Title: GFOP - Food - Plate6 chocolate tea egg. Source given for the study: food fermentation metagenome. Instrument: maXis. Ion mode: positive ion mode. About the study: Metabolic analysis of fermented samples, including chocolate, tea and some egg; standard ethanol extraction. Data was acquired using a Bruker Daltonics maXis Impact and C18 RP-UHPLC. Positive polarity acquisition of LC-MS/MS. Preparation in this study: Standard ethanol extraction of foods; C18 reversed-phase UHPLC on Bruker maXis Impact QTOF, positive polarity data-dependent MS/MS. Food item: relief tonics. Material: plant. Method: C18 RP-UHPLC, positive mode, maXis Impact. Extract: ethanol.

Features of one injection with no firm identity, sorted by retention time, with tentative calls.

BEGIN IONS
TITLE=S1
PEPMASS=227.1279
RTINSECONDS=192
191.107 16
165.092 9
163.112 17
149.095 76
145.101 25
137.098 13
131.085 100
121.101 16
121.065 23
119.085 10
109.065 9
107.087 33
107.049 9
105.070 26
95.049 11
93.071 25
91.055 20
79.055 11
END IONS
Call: Tentatively 12-hydroxyjasmonic acid, O=C(O)CC1CCC(=O)C1CC=CCCO (C12H18O4, [M+H]+). Likely class: Fatty Acyls.
Candidates for C12H18O4 [M+H]+, with the chance of each: 12-hydroxyjasmonic acid, O=C(O)CC1CCC(=O)C1CC=CCCO (0.54); 4'-hydroxyjasmonic acid, CC(O)C=CCC1C(=O)CCC1CC(=O)O (0.07); 8-hydroxyjasmonic acid, CCC=CC(O)C1C(=O)CCC1CC(=O)O (0.03); other (0.36)
Assigned peaks: m/z 191.107 C12H15O2+ (loss of 2 H2O); m/z 163.112 C11H15O+ (loss of CH2O2 + H2O); m/z 145.101 C11H13+ (loss of CH6O4); m/z 131.085 C10H11+ (loss of C2H8O4); m/z 121.101 C9H13+ (loss of C3H6O4); m/z 121.065 C8H9O+ (loss of C4H10O3); m/z 109.065 C7H9O+ (loss of C5H10O3); m/z 107.087 C8H11+ (loss of C4H8O4); m/z 107.049 C7H7O+ (loss of C5H12O3); m/z 105.070 C8H9+ (loss of C4H10O4); m/z 95.049 C6H7O+ (loss of C6H12O3); m/z 93.071 C7H9+ (loss of C5H10O4); m/z 91.055 C7H7+ (loss of C5H12O4); m/z 79.055 C6H7+ (loss of C6H12O4)

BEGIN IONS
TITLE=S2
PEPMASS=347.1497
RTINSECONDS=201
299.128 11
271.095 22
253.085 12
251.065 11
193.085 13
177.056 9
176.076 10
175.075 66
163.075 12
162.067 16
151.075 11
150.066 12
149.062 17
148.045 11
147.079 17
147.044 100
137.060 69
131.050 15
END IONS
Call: Likely formula C19H22O6 ([M+H]+, ion C19H23O6+).
Candidates, with the chance of each: COc1cc(C2Oc3cc(CCCO)ccc3OC2CO)ccc1O as [M+H]+ (0.29); Cedrusin, COc1cc(C2Oc3c(O)cc(CCCO)cc3C2CO)ccc1O as [M+H]+ (0.06); COc1cc(C(O)C(CO)Oc2ccc(CCCO)cc2O)ccc1O as [M+H-H2O]+ (0.06); other (0.59)
Assigned peaks: m/z 299.128 C18H19O4+ (loss of CH4O2); m/z 177.056 C10H9O3+ (loss of C9H14O3); m/z 175.075 C11H11O2+ (loss of C8H12O4); m/z 163.075 C10H11O2+ (loss of C9H12O4); m/z 162.067 C10H10O2+•; m/z 151.075 C9H11O2+ (loss of C10H12O4); m/z 147.044 C9H7O2+; m/z 137.060 C8H9O2+

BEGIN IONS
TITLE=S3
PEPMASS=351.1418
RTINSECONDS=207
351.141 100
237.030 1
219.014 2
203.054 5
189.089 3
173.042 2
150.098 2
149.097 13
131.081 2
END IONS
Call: Precursor loses C6H10O5 to 189.089. By mass alone: 131.081 C5H11N2O2+.

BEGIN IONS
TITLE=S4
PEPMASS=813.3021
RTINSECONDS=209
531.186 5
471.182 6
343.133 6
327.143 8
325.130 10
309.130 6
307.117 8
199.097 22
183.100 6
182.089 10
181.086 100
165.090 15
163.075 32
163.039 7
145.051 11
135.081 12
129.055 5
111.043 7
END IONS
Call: Tentative composition C34H53O22+.
Assigned peaks: m/z 343.133 C23H19O3+; m/z 327.143 C16H23O7+; m/z 307.117 C16H19O6+; m/z 199.097 C10H15O4+; m/z 181.086 C10H13O3+; m/z 165.090 C10H13O2+; m/z 163.075 C10H11O2+; m/z 163.039 C9H7O3+; m/z 135.081 C9H11O+; m/z 129.055 C6H9O3+

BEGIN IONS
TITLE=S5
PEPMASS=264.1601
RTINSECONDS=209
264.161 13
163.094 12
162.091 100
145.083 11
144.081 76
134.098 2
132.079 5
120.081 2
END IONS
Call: Tentative composition C15H22NO3+.
Assigned peaks: m/z 264.161 precursor; m/z 162.091 C10H12NO+ (loss of C5H10O2); m/z 144.081 C10H10N+ (loss of C5H12O3)

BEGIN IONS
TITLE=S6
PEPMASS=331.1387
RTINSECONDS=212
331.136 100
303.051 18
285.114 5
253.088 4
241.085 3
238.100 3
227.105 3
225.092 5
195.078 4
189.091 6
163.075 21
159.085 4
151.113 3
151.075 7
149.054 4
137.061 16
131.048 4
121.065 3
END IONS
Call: Precursor loses C6H12O6 to 151.075. By mass alone: 121.065 C8H9O+.

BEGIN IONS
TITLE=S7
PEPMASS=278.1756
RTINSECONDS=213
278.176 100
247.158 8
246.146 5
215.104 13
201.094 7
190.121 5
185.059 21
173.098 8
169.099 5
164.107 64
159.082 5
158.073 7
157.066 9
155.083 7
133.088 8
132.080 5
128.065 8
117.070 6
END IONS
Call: Tentative composition C16H24NO3+.
Assigned peaks: m/z 278.176 precursor; m/z 247.158 C15H21NO2+•; m/z 164.107 C10H14NO+ (loss of C6H10O2); m/z 158.073 C11H10O+•; m/z 132.080 C9H10N+ (loss of C7H14O3); m/z 117.070 C9H9+ (loss of C7H15NO3)

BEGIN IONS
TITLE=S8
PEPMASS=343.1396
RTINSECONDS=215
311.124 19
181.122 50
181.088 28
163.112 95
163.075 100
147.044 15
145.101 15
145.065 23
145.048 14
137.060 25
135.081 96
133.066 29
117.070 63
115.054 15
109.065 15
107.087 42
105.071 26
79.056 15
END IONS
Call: Tentative composition C16H23O8+.
Assigned peaks: m/z 181.122 C11H17O2+ (loss of C5H6O6); m/z 163.112 C11H15O+ (loss of C5H8O7); m/z 163.075 C10H11O2+ (loss of C6H12O6); m/z 147.044 C9H7O2+ (loss of C7H16O6); m/z 145.101 C11H13+ (loss of C5H10O8); m/z 145.065 C10H9O+ (loss of C6H14O7); m/z 137.060 C8H9O2+; m/z 135.081 C9H11O+; m/z 117.070 C9H9+; m/z 115.054 C9H7+; m/z 109.065 C7H9O+

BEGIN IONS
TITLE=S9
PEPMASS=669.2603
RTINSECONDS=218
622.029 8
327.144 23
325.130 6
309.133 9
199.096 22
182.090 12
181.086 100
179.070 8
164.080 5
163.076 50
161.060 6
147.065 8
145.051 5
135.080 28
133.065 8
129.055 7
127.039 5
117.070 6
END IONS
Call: Likely formula C28H44O18 ([M+H]+, ion C28H45O18+).
Assigned peaks: m/z 327.144 C16H23O7+; m/z 309.133 C16H21O6+; m/z 199.096 C10H15O4+; m/z 181.086 C10H13O3+; m/z 179.070 C10H11O3+; m/z 163.076 C10H11O2+; m/z 161.060 C10H9O2+; m/z 147.065 C6H11O4+; m/z 135.080 C9H11O+; m/z 133.065 C9H9O+; m/z 129.055 C6H9O3+; m/z 127.039 C6H7O3+; m/z 117.070 C9H9+

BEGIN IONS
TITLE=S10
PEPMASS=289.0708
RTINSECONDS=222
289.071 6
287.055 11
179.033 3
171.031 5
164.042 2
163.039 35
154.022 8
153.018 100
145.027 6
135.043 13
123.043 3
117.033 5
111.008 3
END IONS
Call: Ion formula C15H13O6+; adduct and structure open. Likely class: Flavonoids. A better scan would help confirm this.
Assigned peaks: m/z 289.071 precursor; m/z 163.039 C9H7O3+ (loss of C6H6O3); m/z 153.018 C7H5O4+ (loss of C8H8O2); m/z 135.043 C8H7O2+ (loss of C7H6O4); m/z 117.033 C8H5O+ (loss of C7H8O5)

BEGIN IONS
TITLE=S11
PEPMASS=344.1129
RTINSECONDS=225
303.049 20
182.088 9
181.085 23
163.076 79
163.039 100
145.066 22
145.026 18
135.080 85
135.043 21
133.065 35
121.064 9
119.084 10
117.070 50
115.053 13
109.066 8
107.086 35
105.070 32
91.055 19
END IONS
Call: Tentative composition C18H18NO6+.
Assigned peaks: m/z 181.085 C10H13O3+ (loss of C8H5NO3); m/z 163.076 C10H11O2+ (loss of C8H7NO4); m/z 163.039 C9H7O3+ (loss of C9H11NO3); m/z 135.080 C9H11O+; m/z 135.043 C8H7O2+; m/z 133.065 C9H9O+; m/z 121.064 C8H9O+; m/z 117.070 C9H9+; m/z 107.086 C8H11+; m/z 105.070 C8H9+; m/z 91.055 C7H7+

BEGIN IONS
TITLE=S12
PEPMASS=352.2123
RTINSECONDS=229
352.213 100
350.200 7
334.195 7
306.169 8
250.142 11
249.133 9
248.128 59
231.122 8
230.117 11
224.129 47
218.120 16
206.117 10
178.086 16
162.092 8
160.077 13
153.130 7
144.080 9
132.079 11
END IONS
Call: Tentative composition C19H30NO5+.
Candidates, with the chance of each: Cinnabaramide B, CCCCCC(O)C1C(=O)NC2(C(O)C3C=CCCC3)C(=O)OC12C as [M+H]+ (0.13); dipivefrin, CNCC(O)c1ccc(OC(=O)C(C)(C)C)c(OC(=O)C(C)(C)C)c1 as [M+H]+ (0.10); Cinnabaramide D, CCCCCC(O)C1C(=O)NC(C(=O)O)(C(O)C2C=CCCC2)C1(C)O as [M+H-H2O]+ (0.07); other (0.70)
Assigned peaks: m/z 352.213 precursor; m/z 248.128 C14H18NO3+ (loss of C5H12O2); m/z 224.129 C12H18NO3+ (loss of C7H12O2); m/z 206.117 C12H16NO2+ (loss of C7H14O3); m/z 178.086 C10H12NO2+ (loss of C9H18O3); m/z 162.092 C10H12NO+ (loss of C9H18O4); m/z 144.080 C10H10N+

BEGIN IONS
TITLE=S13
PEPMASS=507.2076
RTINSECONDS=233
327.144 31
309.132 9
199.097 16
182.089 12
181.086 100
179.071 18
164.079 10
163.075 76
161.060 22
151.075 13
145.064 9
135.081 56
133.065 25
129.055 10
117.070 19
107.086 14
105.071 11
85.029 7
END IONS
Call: Likely formula C22H34O13 ([M+H]+, ion C22H35O13+).
Assigned peaks: m/z 327.144 C16H23O7+ (loss of C6H12O6); m/z 199.097 C10H15O4+; m/z 181.086 C10H13O3+; m/z 179.071 C10H11O3+; m/z 163.075 C10H11O2+; m/z 161.060 C10H9O2+; m/z 151.075 C9H11O2+; m/z 145.064 C10H9O+; m/z 135.081 C9H11O+; m/z 133.065 C9H9O+; m/z 129.055 C6H9O3+; m/z 117.070 C9H9+; m/z 107.086 C8H11+; m/z 105.071 C8H9+; m/z 85.029 C4H5O2+

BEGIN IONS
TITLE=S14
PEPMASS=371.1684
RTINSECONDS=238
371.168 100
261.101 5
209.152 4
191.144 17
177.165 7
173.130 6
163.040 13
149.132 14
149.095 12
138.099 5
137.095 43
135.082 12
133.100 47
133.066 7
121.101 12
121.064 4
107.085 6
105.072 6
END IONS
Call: By mass alone: 121.064 C8H9O+, 107.085 C8H11+.

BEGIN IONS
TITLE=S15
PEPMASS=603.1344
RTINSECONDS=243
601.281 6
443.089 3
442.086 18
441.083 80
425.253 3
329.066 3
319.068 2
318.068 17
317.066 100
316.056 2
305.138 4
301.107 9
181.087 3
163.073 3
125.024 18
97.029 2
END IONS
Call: Tentative composition C28H27O15+.
Assigned peaks: m/z 441.083 C22H17O10+ (loss of C6H10O5); m/z 317.066 C16H13O7+; m/z 301.107 C17H17O5+; m/z 125.024 C6H5O3+
